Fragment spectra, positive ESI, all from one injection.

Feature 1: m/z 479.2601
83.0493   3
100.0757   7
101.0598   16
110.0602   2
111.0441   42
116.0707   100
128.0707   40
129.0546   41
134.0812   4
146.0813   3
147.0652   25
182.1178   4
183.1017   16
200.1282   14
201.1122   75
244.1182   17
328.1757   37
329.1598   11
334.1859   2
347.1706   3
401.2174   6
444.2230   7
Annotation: Ion C21H39N2O10+, likely [M+NH4]+ of C21H35NO10; structure open. (p = 0.82). RT 467 s.

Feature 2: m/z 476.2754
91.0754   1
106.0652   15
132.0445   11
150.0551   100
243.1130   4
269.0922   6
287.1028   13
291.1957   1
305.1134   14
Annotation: Fragments with one fitting formula: 106.0652 C7H8N+. Formula candidates: C25H38N3O6+, score 0.62. The first would be C25H37N3O6 as [M+H]+. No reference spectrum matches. RT 468 s.

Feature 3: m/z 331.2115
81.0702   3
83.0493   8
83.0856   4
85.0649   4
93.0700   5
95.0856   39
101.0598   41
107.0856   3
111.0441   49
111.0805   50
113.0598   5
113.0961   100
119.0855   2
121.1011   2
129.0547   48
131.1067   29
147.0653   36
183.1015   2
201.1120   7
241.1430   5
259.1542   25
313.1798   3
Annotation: Ion C17H31O6+, likely [M+H]+ of C17H30O6; structure open. (p = 0.86). RT 469 s.

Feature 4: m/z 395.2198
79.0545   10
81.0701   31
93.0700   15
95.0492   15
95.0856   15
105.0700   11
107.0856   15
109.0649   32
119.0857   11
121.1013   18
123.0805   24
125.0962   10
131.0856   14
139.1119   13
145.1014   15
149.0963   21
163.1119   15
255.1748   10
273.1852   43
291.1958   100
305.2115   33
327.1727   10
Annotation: Fragments with one fitting formula: 123.0805 C8H11O+, 109.0649 C7H9O+, 81.0701 C6H9+. Formula: undetermined. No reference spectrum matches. RT 471 s.

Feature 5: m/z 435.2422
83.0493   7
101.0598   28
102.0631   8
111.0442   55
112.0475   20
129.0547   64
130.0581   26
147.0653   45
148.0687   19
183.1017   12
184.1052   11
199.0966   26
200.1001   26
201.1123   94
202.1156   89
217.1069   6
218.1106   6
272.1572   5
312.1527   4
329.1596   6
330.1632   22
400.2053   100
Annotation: Losses from the precursor: H2O + NH3 to 400.2053. Ion C20H36NO9+, likely [M+NH4]+ of C20H32O9; structure open. The selected precursor is its M+1 isotope peak. (p = 0.87). RT 473 s.

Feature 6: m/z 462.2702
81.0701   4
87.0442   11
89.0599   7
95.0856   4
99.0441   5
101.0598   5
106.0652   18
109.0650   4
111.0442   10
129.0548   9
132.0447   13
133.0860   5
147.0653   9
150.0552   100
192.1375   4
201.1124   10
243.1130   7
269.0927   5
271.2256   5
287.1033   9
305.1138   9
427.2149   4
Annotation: Best ion formula, uncertain: C22H40NO9+. This ion alone may not settle the call. (p = 0.50). RT 474 s.

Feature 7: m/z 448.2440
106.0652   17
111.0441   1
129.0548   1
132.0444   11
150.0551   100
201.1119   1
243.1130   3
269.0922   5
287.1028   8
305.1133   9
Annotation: Best ion formula, uncertain: C23H34N3O6+. (p = 0.62). RT 475 s.
Chance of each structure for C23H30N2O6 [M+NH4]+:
  O=C(Nc1ccc(Cc2ccc(NC(=O)OCCCCO)cc2)cc1)OCCCCO (0.14)
  something else (0.86)

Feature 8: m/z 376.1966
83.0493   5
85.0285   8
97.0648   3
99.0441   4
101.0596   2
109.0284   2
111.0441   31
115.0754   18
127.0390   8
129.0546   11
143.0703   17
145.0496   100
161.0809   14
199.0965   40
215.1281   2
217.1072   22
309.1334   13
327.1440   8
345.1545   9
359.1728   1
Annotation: Ion C17H30NO8+, likely [M+NH4]+ of C17H26O8; structure open. (p = 0.89). RT 475 s.

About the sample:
Source given for the study: environmental samples
MS platform: Q Exactive
Study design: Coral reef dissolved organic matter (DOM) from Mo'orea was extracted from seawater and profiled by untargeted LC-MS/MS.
Material: seawater DOM (PPL extract)
Method: Q Exactive LC-MS/MS, PPL extract
Setting: coral reef, Mo'orea
Project: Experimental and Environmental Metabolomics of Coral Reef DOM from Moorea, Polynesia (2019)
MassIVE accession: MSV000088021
